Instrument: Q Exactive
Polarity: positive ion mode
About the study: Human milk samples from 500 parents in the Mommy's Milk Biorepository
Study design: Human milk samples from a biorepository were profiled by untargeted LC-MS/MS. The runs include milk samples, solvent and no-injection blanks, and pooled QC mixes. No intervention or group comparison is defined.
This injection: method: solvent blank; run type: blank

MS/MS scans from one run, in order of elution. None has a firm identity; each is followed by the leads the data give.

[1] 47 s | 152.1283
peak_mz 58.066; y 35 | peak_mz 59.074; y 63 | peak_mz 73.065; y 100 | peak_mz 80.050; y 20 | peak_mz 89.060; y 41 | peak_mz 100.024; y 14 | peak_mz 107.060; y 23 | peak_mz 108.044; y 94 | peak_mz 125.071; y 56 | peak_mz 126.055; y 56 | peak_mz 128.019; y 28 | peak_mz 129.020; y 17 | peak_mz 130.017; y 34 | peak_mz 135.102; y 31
Composition C6H18NO3+; not identified further. Another ion of the same compound would help confirm this.

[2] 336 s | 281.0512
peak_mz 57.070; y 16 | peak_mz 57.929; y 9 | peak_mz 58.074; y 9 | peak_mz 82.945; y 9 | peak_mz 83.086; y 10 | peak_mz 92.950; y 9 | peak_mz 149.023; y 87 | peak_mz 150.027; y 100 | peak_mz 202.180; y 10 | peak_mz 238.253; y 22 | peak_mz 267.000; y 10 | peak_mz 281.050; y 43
Small ions: 57.070 C4H9+.

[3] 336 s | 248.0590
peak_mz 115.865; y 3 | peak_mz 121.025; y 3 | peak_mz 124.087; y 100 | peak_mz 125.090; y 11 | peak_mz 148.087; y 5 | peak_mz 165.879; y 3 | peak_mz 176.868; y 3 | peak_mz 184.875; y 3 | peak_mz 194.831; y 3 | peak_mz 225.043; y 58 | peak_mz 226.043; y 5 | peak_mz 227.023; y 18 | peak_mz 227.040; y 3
Reads as siloxane background ion. This scan alone may not settle the call.

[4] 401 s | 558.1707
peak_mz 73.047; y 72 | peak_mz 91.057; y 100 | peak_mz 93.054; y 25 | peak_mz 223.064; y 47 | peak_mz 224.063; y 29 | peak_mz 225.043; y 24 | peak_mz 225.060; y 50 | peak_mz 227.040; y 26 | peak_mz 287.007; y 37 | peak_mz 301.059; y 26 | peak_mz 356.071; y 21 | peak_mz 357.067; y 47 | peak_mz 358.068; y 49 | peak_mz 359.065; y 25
Small ions: 93.054 C3H9O3+.

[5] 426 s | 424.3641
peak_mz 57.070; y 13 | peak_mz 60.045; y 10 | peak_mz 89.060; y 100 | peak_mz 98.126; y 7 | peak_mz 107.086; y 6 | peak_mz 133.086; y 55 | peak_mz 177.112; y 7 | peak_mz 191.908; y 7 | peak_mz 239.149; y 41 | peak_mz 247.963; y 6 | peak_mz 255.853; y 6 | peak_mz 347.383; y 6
[M+NH4]+ of C22H46O6; probably Laureth-5, CCCCCCCCCCCCOCCOCCOCCOCCOCCO or a near isomer.
Ranked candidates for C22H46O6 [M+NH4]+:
  Laureth-5, CCCCCCCCCCCCOCCOCCOCCOCCOCCO (47%)
  CCCCCCCCCCC(C)OCCOCCOCCOCCOCCO (17%)
  CCCCCCCCCC(CC)OCCOCCOCCOCCOCCO (9%)
  CCCCCCCC(CCCC)OCCOCCOCCOCCOCCO (4%)
  other (23%)
Peak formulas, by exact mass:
  m/z 239.149 C10H23O6+
  m/z 107.086 C8H11+
  m/z 57.070 C4H9+

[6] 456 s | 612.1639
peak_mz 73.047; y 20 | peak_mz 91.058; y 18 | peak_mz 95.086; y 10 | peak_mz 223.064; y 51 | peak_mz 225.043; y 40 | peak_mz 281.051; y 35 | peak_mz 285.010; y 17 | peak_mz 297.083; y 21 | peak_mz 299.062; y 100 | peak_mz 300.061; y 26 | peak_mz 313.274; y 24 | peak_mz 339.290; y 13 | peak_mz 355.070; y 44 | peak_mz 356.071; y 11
Small ions: 95.086 C7H11+.

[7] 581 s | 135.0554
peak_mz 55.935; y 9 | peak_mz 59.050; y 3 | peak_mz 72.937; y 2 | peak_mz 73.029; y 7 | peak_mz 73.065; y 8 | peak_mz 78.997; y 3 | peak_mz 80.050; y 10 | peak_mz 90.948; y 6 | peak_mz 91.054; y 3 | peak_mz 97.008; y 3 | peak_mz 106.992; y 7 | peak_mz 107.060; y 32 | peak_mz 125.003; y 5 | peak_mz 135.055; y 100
Composition C7H7N2O+; not identified further.
